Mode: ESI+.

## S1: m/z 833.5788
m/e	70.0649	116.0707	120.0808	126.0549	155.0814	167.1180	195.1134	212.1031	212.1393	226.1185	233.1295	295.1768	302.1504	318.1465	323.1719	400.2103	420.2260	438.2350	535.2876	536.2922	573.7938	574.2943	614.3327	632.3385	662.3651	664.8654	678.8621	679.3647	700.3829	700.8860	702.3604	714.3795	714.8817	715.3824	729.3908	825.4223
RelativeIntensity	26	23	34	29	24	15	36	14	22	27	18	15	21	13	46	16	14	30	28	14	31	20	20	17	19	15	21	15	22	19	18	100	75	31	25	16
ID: Fragments with one fitting formula: 155.0814 C7H11N2O2+, 126.0549 C6H8NO2+, 120.0808 C8H10N+, 116.0707 C5H10NO2+, 70.0649 C4H8N+. Often a marker: 120.0808 (phenylalanine immonium), 70.0649 (proline immonium); isomers are possible. Retention 271 s.

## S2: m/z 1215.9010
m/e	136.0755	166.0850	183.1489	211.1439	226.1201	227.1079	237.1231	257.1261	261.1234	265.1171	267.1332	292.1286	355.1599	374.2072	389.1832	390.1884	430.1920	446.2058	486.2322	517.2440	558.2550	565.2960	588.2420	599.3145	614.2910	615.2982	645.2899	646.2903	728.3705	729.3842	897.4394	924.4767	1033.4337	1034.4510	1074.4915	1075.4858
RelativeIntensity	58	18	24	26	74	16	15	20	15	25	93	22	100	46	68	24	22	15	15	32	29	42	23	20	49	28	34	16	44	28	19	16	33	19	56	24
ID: No annotation. Retention 260 s.

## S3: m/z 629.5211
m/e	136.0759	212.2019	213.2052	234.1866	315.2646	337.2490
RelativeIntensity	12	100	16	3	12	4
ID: Main product ions: 337.2490 C19H33N2O3+, 315.2646 C17H35N2O3+, 212.2019 C13H26NO+, 136.0759 C8H10NO+. Tentative composition C34H69N4O6+. (p = 0.84). Retention 278 s.
Possible structures for C17H35N2O3 [2M+H]+ (probability): carboxymethyl-[3-(decanoylamino)propyl]-dimethylazanium, CCCCCCCCCC(=O)NCCC[N+](C)(C)CC(=O)O (30%); CCCCCCCCCC(=O)NCC(C)[N+](C)(C)CC(=O)O (4%); other (66%)

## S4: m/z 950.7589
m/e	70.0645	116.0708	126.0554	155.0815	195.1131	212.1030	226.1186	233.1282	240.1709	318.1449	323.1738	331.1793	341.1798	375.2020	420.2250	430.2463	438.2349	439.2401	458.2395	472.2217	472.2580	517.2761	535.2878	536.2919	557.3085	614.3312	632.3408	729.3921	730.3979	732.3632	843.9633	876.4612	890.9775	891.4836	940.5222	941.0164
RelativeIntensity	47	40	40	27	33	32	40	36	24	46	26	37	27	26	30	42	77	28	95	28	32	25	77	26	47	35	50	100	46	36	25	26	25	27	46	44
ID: Fragments with one fitting formula: 155.0815 C7H11N2O2+, 126.0554 C6H8NO2+, 116.0708 C5H10NO2+, 70.0645 C4H8N+. Often a marker: 70.0645 (proline immonium); isomers are possible. Retention 256 s.

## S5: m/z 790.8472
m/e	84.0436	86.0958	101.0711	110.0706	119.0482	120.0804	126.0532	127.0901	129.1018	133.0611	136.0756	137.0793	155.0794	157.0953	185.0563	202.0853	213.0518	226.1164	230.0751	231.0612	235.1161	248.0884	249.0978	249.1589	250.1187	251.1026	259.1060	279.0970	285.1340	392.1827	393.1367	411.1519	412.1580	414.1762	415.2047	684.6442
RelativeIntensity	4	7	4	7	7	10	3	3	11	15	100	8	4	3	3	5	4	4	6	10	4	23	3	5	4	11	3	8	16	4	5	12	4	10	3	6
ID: Fragments with one fitting formula: 136.0756 C8H10NO+, 120.0804 C8H10N+, 110.0706 C5H8N3+, 86.0958 C5H12N+. Often a marker: 136.0756 (tyrosine immonium); isomers are possible. Retention 251 s.

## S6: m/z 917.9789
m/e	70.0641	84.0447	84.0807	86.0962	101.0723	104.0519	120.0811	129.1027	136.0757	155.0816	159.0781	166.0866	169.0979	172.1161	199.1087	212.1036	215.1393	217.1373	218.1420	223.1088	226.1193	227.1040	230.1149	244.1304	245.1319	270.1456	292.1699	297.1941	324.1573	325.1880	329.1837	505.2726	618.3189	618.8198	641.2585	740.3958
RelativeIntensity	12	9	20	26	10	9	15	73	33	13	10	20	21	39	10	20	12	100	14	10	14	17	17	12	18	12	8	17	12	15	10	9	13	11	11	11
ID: Fragments with one fitting formula: 136.0757 C8H10NO+, 129.1027 C6H13N2O+, 120.0811 C8H10N+, 86.0962 C5H12N+, 84.0807 C5H10N+. Often a marker: 136.0757 (tyrosine immonium), 120.0811 (phenylalanine immonium), 86.0962 (leucine or isoleucine immonium); isomers are possible. Retention 281 s.

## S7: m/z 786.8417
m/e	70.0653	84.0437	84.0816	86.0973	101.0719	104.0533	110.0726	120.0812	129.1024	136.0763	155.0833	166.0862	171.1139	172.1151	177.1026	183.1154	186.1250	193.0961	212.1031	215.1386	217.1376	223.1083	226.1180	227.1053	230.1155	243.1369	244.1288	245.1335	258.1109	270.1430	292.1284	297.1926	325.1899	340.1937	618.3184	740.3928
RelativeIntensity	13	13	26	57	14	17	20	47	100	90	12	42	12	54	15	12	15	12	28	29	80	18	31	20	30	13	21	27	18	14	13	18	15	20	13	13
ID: Fragments with one fitting formula: 136.0763 C8H10NO+, 129.1024 C6H13N2O+, 120.0812 C8H10N+, 84.0816 C5H10N+, 70.0653 C4H8N+. Often a marker: 136.0763 (tyrosine immonium), 120.0812 (phenylalanine immonium), 84.0816 (lysine or pipecolate immonium); isomers are possible. Retention 282 s.

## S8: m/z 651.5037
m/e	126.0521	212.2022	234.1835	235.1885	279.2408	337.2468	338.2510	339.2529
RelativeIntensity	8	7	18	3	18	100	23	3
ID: Assigned ions: 337.2468 C17H34N2NaO3+, 279.2408 C15H32N2NaO+, 234.1835 C13H25NNaO+. Tentative composition C34H68N4NaO6+. (p = 0.76). Retention 278 s.

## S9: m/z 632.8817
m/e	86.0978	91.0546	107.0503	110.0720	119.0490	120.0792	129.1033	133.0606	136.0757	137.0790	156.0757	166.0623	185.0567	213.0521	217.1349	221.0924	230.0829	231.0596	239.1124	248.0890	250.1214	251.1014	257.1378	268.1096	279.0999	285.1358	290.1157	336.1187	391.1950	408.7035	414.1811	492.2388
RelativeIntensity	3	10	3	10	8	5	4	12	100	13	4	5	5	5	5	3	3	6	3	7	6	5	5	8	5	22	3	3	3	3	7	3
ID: Fragments with one fitting formula: 136.0757 C8H10NO+, 91.0546 C7H7+. Often a marker: 136.0757 (tyrosine immonium); isomers are possible. Retention 264 s.

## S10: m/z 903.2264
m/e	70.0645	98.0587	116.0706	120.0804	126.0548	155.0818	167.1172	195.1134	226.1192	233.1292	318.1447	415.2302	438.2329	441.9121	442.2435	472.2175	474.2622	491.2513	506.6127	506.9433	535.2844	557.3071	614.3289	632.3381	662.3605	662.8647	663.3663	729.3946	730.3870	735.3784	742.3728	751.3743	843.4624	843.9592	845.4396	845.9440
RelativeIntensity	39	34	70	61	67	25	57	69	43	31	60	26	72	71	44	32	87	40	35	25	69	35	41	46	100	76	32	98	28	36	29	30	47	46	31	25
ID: Fragments with one fitting formula: 155.0818 C7H11N2O2+, 120.0804 C8H10N+, 116.0706 C5H10NO2+, 70.0645 C4H8N+. Often a marker: 120.0804 (phenylalanine immonium), 70.0645 (proline immonium); isomers are possible. Retention 253 s.

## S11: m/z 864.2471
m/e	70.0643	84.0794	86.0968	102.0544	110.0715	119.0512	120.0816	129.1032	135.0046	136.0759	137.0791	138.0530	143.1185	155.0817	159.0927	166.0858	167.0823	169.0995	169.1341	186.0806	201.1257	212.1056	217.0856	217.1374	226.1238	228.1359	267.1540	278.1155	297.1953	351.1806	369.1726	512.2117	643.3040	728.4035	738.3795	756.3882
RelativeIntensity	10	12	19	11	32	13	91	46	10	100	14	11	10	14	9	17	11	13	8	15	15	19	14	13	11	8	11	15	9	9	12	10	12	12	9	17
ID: Fragments with one fitting formula: 155.0817 C7H11N2O2+, 136.0759 C8H10NO+, 120.0816 C8H10N+, 102.0544 C4H8NO2+, 86.0968 C5H12N+. Often a marker: 136.0759 (tyrosine immonium), 120.0816 (phenylalanine immonium), 86.0968 (leucine or isoleucine immonium); isomers are possible. Retention 287 s.

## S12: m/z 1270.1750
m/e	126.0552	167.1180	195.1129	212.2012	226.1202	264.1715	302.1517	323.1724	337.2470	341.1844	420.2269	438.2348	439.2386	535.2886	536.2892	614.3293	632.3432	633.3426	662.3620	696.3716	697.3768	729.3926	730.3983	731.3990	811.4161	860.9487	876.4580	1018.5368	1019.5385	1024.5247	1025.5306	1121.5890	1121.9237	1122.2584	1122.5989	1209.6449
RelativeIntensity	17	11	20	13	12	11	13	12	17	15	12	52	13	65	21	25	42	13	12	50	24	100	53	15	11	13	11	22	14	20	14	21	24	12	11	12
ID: Fragments with one fitting formula: 167.1180 C9H15N2O+, 126.0552 C6H8NO2+. Retention 277 s.

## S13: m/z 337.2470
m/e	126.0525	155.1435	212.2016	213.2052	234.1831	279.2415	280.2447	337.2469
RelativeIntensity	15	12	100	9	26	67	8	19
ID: Peaks explained: 279.2415 C15H32N2NaO+, 234.1831 C13H25NNaO+, 212.2016 C13H26NO+, 155.1435 C10H19O+, 126.0525 C4H9NNaO2+. Likely 2-[3-(decanoylamino)propyl-dimethylazaniumyl]acetate, CCCCCCCCCC(=O)NCCC[N+](C)(C)CC(=O)[O-] (C17H34N2O3, [M+Na]+). (p = 0.71). Retention 278 s.
Possible structures for C17H34N2O3 [M+Na]+ (probability): 2-[3-(decanoylamino)propyl-dimethylazaniumyl]acetate, CCCCCCCCCC(=O)NCCC[N+](C)(C)CC(=O)[O-] (71%); other (29%)

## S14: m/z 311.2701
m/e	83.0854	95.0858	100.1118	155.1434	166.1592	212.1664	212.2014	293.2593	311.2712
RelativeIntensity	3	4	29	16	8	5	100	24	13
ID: Mass differences fit H2O to 293.2593. Assigned ions: 293.2593 C18H33N2O+, 212.2014 C13H26NO+, 100.1118 C6H14N+. Tentatively 1,8-diazacycloicosane-9,20-dione, O=C1CCCCCCCCCCC(=O)NCCCCCCN1 (C18H34N2O2, [M+H]+). (p = 0.50). Retention 279 s.
Possible structures for C18H34N2O2 [M+H]+ (probability): 1,8-diazacycloicosane-9,20-dione, O=C1CCCCCCCCCCC(=O)NCCCCCCN1 (50%); other (50%)

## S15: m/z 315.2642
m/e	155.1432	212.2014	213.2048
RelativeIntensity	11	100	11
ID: Fragment formulas: 212.2014 C13H26NO+, 155.1432 C10H19O+. Tentatively 2-[3-(decanoylamino)propyl-dimethylazaniumyl]acetate, CCCCCCCCCC(=O)NCCC[N+](C)(C)CC(=O)[O-] (C17H34N2O3, [M+H]+). (p = 0.54). Retention 276 s.
Possible structures for C17H34N2O3 [M+H]+ (probability): 2-[3-(decanoylamino)propyl-dimethylazaniumyl]acetate, CCCCCCCCCC(=O)NCCC[N+](C)(C)CC(=O)[O-] (54%); other (46%)

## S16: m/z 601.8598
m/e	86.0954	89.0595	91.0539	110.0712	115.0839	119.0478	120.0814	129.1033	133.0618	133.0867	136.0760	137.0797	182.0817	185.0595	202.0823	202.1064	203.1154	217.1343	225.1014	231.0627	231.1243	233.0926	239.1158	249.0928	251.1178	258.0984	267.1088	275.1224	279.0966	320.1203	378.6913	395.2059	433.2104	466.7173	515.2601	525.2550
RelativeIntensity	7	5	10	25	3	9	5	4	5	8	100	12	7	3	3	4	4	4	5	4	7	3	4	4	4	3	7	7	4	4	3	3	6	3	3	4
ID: Fragments with one fitting formula: 136.0760 C8H10NO+, 133.0867 C6H13O3+, 120.0814 C8H10N+, 110.0712 C5H8N3+, 91.0539 C7H7+. Often a marker: 136.0760 (tyrosine immonium), 110.0712 (histidine immonium); isomers are possible. Retention 254 s.

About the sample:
Sample origin: Homo sapiens
Acquired on: maXis
Preparation in this study: Saliva extracted with standard methanol extraction; C18 reversed-phase UHPLC, Bruker maXis Impact, positive mode LC-MS/MS, 12 min gradient.
Time: time point 2
Material: saliva
Treatment: after tooth brushing
Extract: methanol
Project: SEED - Saliva Metabolomics
